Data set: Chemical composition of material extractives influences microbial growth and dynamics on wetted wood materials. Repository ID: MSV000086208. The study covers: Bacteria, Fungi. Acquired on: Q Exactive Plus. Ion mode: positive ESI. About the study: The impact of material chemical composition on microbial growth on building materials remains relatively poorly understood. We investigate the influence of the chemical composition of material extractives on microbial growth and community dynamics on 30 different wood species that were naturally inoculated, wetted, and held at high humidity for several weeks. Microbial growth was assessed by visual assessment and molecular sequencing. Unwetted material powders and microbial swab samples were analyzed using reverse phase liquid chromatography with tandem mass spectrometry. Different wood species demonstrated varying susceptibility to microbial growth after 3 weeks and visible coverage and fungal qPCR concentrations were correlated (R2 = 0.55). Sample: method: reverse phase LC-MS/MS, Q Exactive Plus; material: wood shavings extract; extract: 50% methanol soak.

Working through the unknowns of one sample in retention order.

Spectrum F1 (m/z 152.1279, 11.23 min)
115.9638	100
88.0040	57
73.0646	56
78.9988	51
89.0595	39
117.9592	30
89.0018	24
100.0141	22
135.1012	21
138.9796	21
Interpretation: Composition C6H18NO3+; not identified further. Some main peaks are unassigned, so the spectrum may be mixed.

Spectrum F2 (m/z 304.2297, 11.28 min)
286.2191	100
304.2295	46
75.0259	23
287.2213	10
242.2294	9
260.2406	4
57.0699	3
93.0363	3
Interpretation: Losses from the precursor: H2O to 286.2191. Tentative formulas, best first: C16H34NO2S+ (77% of fragment height). Top candidate: [M+H]+ of C16H33NO2S. If C16H34NO2S+: assigned ions: 286.2191 C16H32NOS+, 75.0259 C3H7S+.

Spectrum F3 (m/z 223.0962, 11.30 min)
149.0232	100	C8H5O3+ (C4H10O lost)
137.9641	24
141.9585	20
113.9636	16
182.9616	12
159.9458	9
177.0548	8	C10H9O3+ (C2H6O lost)
140.9617	8
155.9747	7
138.9719	6
Interpretation: [M+H]+ of C12H14O4; best candidate, uncertain: Diethyl phthalate, CCOC(=O)c1ccccc1C(=O)OCC. Likely class: Benzene and substituted derivatives. (p = 0.57).
Candidates for C12H14O4 [M+H]+, with the chance of each: Diethyl phthalate, CCOC(=O)c1ccccc1C(=O)OCC (0.57); something else (0.43)

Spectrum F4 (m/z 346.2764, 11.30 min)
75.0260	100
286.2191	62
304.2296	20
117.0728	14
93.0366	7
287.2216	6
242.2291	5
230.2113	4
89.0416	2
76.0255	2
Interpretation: Losses from the precursor: C3H6 to 304.2296. Tentative formulas, best first: C19H40NO2S+ (82% of fragment height). Top candidate: [M+H]+ of C19H39NO2S. If C19H40NO2S+: assigned ions: 304.2296 C16H34NO2S+, 286.2191 C16H32NOS+, 230.2113 C13H28NO2+, 117.0728 C6H13S+, 93.0366 C3H9OS+, 75.0260 C3H7S+.

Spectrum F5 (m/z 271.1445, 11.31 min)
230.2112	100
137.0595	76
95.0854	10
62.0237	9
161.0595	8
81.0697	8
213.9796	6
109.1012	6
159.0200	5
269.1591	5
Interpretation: Best ion formula, uncertain: C16H19N2O2+. The call may need more than this one scan. Some main peaks are unassigned, so the spectrum may be mixed.

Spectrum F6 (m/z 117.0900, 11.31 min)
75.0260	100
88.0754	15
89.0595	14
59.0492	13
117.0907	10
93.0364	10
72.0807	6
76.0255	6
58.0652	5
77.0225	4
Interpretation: Losses from the precursor: C2H4 to 89.0595. Fragments with one fitting formula: 89.0595 C4H9O2+, 88.0754 C4H10NO+, 72.0807 C4H10N+, 59.0492 C3H7O+.

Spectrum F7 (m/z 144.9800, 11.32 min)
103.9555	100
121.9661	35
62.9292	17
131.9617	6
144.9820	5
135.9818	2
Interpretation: Reads as inorganic or metal-containing ion. (p = 0.80)

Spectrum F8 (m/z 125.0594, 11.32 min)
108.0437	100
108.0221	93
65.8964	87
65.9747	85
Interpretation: C7H9O2+; most likely C7H8O2 as [M+H]+. No structure assigned.

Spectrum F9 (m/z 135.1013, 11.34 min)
73.0648	100	C4H9O+ (piece *CCOCC)
89.0597	23	C4H9O2+ (C2H6O lost)
Interpretation: [M+H]+ of C6H14O3, probably 2-(2-Ethoxyethoxy)ethanol, CCOCCOCCO. Likely class: Organooxygen compounds. (p = 0.80).
Candidates for C6H14O3 [M+H]+, with the chance of each: 2-(2-Ethoxyethoxy)ethanol, CCOCCOCCO (0.80); something else (0.20)

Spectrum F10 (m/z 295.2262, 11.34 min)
157.0492	100
115.0389	29	C5H7O3+
129.0180	25
81.0697	23	C6H9+
107.0853	19	C8H11+
93.0697	19	C7H9+
95.0854	18	C7H11+
67.0541	18	C5H7+
277.2160	11	C18H29O2+ (H2O lost)
79.0539	10	C6H7+
Interpretation: Best ion formula, uncertain: C18H31O3+. (p = 0.80)

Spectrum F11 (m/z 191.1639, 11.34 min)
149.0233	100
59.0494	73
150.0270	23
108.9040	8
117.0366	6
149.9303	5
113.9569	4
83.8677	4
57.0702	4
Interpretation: C10H23O3+; most likely C10H22O3 as [M+H]+. No structure assigned. Some main peaks are unassigned, so the spectrum may be mixed.

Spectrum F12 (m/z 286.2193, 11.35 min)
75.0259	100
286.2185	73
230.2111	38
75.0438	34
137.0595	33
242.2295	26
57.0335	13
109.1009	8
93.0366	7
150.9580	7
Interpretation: Losses from the precursor: CO2 to 242.2295. Fragments with one fitting formula: 109.1009 C8H13+, 75.0438 C3H7O2+, 57.0335 C3H5O+.

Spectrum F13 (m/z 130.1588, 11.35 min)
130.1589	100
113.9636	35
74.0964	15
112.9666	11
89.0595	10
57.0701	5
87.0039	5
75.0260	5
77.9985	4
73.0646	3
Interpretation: Composition C8H20N+; not identified further. A better scan would help confirm this.

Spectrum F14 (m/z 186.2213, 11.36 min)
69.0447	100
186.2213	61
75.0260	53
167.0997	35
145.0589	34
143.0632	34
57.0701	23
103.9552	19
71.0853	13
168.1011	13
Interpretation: Composition C12H28N+; not identified further. May be an in-source fragment. Some main peaks are unassigned, so the spectrum may be mixed.

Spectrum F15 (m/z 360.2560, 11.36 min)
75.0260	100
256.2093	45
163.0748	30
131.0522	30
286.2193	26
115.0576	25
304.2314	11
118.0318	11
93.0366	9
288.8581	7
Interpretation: Tentative formulas, best first: C19H38NO3S+ (88% of fragment height). Top candidate: [M+H]+ of C19H37NO3S. If C19H38NO3S+: peaks explained: 304.2314 C16H34NO2S+, 286.2193 C16H32NOS+, 256.2093 C15H30NS+, 163.0748 C10H11O2+, 131.0522 C6H11OS+, 118.0318 C4H8NOS+, 115.0576 C6H11S+, 93.0366 C3H9OS+, 75.0260 C3H7S+.

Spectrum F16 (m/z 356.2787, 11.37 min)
161.0959	100	C11H13O+
249.1847	73
177.0909	30	C11H13O2+
176.1200	28	C12H16O+•
95.0854	5	C7H11+
162.1000	5
109.1011	4	C8H13+
321.2768	4
118.0777	4
175.1119	3
Interpretation: [M+NH4]+ of C20H34O4; best candidate, uncertain: 1,4-bis(2-tert-butylperoxypropan-2-yl)benzene, CC(C)(C)OOC(C)(C)c1ccc(C(C)(C)OOC(C)(C)C)cc1. (p = 0.56).
Candidates for C20H34O4 [M+NH4]+, with the chance of each: 1,4-bis(2-tert-butylperoxypropan-2-yl)benzene, CC(C)(C)OOC(C)(C)c1ccc(C(C)(C)OOC(C)(C)C)cc1 (0.56); something else (0.44)

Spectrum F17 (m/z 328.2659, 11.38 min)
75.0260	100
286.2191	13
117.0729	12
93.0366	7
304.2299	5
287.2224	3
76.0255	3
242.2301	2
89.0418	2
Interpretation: Losses from the precursor: C3H6 to 286.2191. Tentative formulas, best first: C19H38NOS+ (70% of fragment height).

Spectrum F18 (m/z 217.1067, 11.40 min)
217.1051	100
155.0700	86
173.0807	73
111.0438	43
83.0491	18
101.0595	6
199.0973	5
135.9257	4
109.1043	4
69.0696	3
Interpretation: Tentative formulas, best first: C10H17O5+ (77% of fragment height). Top candidate: [M+H]+ of C10H16O5. If C10H17O5+: fragments: 199.0973 C10H15O4+, 173.0807 C8H13O4+, 155.0700 C8H11O3+, 111.0438 C6H7O2+, 101.0595 C5H9O2+, 83.0491 C5H7O+, 69.0696 C5H9+.

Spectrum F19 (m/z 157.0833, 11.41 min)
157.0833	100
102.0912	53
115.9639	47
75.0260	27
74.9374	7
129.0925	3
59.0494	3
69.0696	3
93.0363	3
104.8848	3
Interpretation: Fragments with one fitting formula: 59.0494 C3H7O+.

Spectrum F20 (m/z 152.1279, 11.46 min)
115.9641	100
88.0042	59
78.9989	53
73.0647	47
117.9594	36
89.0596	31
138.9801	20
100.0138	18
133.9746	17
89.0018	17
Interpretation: Composition C6H18NO3+; not identified further. Some main peaks are unassigned, so the spectrum may be mixed.

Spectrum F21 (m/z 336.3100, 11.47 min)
89.0594	100
151.0963	35	C6H15O4+
57.0700	23	C4H9+
133.0856	13
71.0853	11	C5H11+
Interpretation: [M+NH4]+ of C18H38O4; probably Triethylene Glycol Monododecyl Ether, CCCCCCCCCCCCOCCOCCOCCO or a near isomer. Likely class: Organooxygen compounds. (p = 0.77).
Candidates for C18H38O4 [M+NH4]+, with the chance of each: Triethylene Glycol Monododecyl Ether, CCCCCCCCCCCCOCCOCCOCCO (0.77); 2-[2-[2-(10-methylundecoxy)ethoxy]ethoxy]ethanol, CC(C)CCCCCCCCCOCCOCCOCCO (0.03); something else (0.20)

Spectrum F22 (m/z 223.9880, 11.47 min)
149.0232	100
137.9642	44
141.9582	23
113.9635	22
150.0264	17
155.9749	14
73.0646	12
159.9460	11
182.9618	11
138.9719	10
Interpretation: Reads as inorganic or metal-containing ion. (p = 0.80)

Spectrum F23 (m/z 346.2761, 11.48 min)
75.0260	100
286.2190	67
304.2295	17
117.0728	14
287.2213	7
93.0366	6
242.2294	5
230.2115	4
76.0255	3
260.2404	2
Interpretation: Losses from the precursor: C3H6 to 304.2295. Tentative formulas, best first: C19H40NO2S+ (79% of fragment height).

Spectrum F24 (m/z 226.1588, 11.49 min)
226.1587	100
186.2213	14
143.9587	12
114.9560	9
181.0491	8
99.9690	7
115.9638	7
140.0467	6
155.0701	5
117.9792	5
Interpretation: No annotation.

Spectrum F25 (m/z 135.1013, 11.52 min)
73.0647	100	C4H9O+ (piece *CCOCC)
89.0596	21	C4H9O2+ (C2H6O lost)
74.0679	4
117.0907	4
Interpretation: [M+H]+ of C6H14O3, probably 2-(2-Ethoxyethoxy)ethanol, CCOCCOCCO. Likely class: Organooxygen compounds. (p = 0.80).
Candidates for C6H14O3 [M+H]+, with the chance of each: 2-(2-Ethoxyethoxy)ethanol, CCOCCOCCO (0.80); something else (0.20)

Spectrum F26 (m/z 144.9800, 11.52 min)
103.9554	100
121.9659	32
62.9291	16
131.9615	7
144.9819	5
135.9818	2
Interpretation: Reads as inorganic or metal-containing ion. (p = 0.80)

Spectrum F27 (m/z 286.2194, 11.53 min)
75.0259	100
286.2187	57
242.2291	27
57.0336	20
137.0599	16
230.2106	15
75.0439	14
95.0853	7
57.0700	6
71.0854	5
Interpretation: Losses from the precursor: CO2 to 242.2291. Fragments with one fitting formula: 95.0853 C7H11+, 75.0439 C3H7O2+, 71.0854 C5H11+, 57.0700 C4H9+, 57.0336 C3H5O+. Tentative formulas, best first: C16H32NOS+ (60% of fragment height).

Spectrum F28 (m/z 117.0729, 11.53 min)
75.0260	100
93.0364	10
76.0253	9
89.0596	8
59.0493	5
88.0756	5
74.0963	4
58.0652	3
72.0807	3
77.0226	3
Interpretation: Losses from the precursor: C3H6 to 75.0260. Tentative formulas, best first: C6H13S+ (30% of fragment height).

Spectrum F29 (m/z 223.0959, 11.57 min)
149.0233	100	C8H5O3+ (C4H10O lost)
137.9642	31
141.9585	13
113.9636	12
159.9460	9
150.0272	8
138.9723	8
177.0550	8	C10H9O3+ (C2H6O lost)
182.9616	7
155.9746	7
Interpretation: [M+H]+ of C12H14O4; best candidate, uncertain: Diethyl phthalate, CCOC(=O)c1ccccc1C(=O)OCC. Likely class: Benzene and substituted derivatives. (p = 0.57).
Candidates for C12H14O4 [M+H]+, with the chance of each: Diethyl phthalate, CCOC(=O)c1ccccc1C(=O)OCC (0.57); something else (0.43)

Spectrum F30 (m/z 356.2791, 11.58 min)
161.0958	100	C11H13O+
249.1842	98
177.0908	38	C11H13O2+
176.1193	31	C12H16O+•
118.0775	15	C9H10+•
76.8837	4
134.0879	4
57.0299	3
62.0578	3
Interpretation: [M+NH4]+ of C20H34O4; best candidate, uncertain: 1,4-bis(2-tert-butylperoxypropan-2-yl)benzene, CC(C)(C)OOC(C)(C)c1ccc(C(C)(C)OOC(C)(C)C)cc1. (p = 0.56).
Candidates for C20H34O4 [M+NH4]+, with the chance of each: 1,4-bis(2-tert-butylperoxypropan-2-yl)benzene, CC(C)(C)OOC(C)(C)c1ccc(C(C)(C)OOC(C)(C)C)cc1 (0.56); something else (0.44)

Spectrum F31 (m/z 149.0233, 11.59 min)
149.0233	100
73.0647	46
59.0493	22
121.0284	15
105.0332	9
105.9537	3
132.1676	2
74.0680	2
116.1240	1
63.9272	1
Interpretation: Composition C8H5O3+; not identified further. A better scan would help confirm this.

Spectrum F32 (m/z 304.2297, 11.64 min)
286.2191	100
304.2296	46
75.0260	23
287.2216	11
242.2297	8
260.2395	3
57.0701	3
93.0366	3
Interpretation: Losses from the precursor: H2O to 286.2191. Tentative formulas, best first: C16H34NO2S+ (77% of fragment height). Top candidate: [M+H]+ of C16H33NO2S. If C16H34NO2S+: main product ions: 286.2191 C16H32NOS+, 75.0260 C3H7S+.

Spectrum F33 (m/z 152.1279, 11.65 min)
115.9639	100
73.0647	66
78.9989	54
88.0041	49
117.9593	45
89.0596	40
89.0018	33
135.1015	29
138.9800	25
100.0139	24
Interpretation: Composition C6H18NO3+; not identified further. Some main peaks are unassigned, so the spectrum may be mixed.

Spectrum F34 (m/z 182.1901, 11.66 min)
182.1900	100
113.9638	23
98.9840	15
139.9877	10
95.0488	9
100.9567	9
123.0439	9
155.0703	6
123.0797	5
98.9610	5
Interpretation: Best ion formula, uncertain: C12H24N+.
